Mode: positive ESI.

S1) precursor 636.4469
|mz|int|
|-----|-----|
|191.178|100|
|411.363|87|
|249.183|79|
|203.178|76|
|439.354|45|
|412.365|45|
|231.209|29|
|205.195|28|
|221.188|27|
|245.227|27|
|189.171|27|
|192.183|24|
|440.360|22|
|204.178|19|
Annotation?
Ion formula C36H62NO8+; adduct and structure open. RT = 6.3 min

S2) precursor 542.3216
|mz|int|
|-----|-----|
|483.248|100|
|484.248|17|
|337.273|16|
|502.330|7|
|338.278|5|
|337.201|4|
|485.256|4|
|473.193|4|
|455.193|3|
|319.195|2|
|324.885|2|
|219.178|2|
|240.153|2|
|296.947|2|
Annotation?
Ion C26H50NNaO7P+, likely [M+Na]+ of C26H50NO7P; structure open. Class: Glycerophospholipids. RT = 6.3 min.
Assigned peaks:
- 502.330 = C26H49NO6P+
- 483.248 = C23H41NaO7P+
- 337.273 = C21H37O3+

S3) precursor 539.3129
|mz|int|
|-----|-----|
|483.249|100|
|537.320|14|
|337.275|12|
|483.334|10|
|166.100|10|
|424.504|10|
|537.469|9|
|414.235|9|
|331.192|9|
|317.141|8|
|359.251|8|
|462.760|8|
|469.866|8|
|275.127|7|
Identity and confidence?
Best ion formula, uncertain: C29H48O7P+. RT = 6.4 min.
Assigned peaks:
- 483.249 = C25H40O7P+
- 337.275 = C21H37O3+
- 275.127 = C16H19O4+

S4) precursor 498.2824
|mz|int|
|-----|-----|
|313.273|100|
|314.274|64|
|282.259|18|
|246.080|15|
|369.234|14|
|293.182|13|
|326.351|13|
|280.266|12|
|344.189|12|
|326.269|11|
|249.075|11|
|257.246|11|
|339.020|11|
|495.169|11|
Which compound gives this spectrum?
Probably LPS 16:0, C22H44NO9P, as [M+H]+. RT = 6.4 min.
Assigned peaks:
- 326.269 = C19H36NO3+
- 313.273 = C19H37O3+
- 257.246 = C16H33O2+
- 249.075 = C13H13O5+

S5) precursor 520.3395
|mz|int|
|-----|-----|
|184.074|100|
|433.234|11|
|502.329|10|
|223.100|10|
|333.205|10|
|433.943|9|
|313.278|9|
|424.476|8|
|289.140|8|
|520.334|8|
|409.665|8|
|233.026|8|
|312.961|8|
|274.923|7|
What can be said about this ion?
Tentatively the lipid LPC 18:2 (C26H50NO7P, [M+H]+). RT = 6.4 min.
Assigned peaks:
- 520.334 = precursor
- 502.329 = C26H49NO6P+
- 433.234 = C21H38O7P+
- 289.140 = C10H26O7P+
- 184.074 = C5H15NO4P+

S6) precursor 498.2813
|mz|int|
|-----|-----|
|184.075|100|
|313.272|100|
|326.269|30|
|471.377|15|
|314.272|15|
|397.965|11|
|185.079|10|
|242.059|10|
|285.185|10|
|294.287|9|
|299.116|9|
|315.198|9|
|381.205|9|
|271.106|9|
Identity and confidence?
Tentatively the lipid LPS 16:0 (C22H44NO9P, [M+H]+). RT = 6.4 min.
Assigned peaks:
- 326.269 = C19H36NO3+
- 313.272 = C19H37O3+
- 285.185 = C19H25O2+
- 184.075 = C12H10NO+

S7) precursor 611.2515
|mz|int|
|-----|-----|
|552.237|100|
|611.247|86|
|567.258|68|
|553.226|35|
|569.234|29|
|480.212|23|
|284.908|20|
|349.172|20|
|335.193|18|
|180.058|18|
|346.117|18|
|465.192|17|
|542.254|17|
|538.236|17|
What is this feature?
Losses from the precursor: C6H10O4 to 465.192. RT = 6.5 min

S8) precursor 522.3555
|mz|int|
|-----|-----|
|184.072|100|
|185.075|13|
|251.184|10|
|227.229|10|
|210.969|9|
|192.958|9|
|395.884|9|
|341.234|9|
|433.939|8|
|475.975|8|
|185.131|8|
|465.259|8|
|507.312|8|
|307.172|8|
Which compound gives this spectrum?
Ion formula C26H53NO7P+; adduct and structure open. A better scan would help confirm this. RT = 6.6 min

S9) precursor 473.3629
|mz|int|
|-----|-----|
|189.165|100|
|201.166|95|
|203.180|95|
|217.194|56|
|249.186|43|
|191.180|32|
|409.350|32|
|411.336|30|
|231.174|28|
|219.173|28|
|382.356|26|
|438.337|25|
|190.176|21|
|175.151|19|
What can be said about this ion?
Ion formula C30H49O4+; adduct and structure open. RT = 6.6 min

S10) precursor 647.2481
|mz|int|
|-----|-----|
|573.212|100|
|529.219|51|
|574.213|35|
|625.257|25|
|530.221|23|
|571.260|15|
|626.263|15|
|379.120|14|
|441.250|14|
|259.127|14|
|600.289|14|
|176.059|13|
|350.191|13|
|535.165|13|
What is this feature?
Best ion formula, uncertain: C35H36N4NaO7+. This ion alone may not settle the call. RT = 6.9 min.
Assigned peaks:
- 259.127 = C9H20N2NaO5+

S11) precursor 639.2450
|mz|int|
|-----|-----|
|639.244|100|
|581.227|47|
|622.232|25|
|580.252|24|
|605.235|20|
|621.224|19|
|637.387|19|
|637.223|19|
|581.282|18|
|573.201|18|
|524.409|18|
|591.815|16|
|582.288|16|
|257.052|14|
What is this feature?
Best ion formula, uncertain: C35H35N4O8+. A better scan would help confirm this. RT = 6.9 min

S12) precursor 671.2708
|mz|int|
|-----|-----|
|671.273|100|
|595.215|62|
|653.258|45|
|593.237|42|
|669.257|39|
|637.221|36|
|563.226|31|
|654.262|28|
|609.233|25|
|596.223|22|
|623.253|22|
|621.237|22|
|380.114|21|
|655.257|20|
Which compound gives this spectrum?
Best ion formula, uncertain: C36H39N4O9+. RT = 7.0 min

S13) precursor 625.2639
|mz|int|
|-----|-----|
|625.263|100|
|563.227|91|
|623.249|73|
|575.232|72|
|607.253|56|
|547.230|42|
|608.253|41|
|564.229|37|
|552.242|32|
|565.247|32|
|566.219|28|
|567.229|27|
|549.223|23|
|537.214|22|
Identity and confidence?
Best ion formula, uncertain: C35H37N4O7+. A better scan would help confirm this. RT = 7.0 min

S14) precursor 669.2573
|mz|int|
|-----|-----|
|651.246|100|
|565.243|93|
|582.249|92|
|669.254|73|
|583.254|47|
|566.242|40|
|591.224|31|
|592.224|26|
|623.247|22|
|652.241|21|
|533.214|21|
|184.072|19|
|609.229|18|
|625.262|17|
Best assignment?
Losses from the precursor: H2O to 651.246. Candidate ion formulas, none certain: C31H40F3N4O7S+ 0.11; C33H41N4O9S+ 0.11. RT = 7.1 min

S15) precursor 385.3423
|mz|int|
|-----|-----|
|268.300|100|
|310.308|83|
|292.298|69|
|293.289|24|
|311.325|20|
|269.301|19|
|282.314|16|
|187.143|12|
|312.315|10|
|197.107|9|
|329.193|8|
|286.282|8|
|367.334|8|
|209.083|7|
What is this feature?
Best ion formula, uncertain: C22H45N2O3+. A better scan would help confirm this. RT = 7.1 min.
Assigned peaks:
- 292.298 = C20H38N+
- 282.314 = C19H40N+
- 268.300 = C18H38N+

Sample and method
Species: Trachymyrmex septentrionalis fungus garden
MS platform: maXis
Material: fungus garden
Method: C18 reversed phase, ESI, maXis Q-TOF
Extract: dichloromethane/methanol
Project: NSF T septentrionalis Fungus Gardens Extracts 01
